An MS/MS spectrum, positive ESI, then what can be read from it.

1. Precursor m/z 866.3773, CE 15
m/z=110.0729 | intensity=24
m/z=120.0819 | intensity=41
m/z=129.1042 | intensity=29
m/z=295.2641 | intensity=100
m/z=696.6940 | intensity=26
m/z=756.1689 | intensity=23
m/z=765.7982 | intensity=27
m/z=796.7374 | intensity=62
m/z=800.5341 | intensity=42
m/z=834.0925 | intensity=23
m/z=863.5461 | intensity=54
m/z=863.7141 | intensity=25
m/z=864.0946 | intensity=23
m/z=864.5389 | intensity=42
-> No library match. Formula: undetermined. The spectrum may be mixed. tR 550 s.

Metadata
Instrument: Waters SYNAPT G2-S
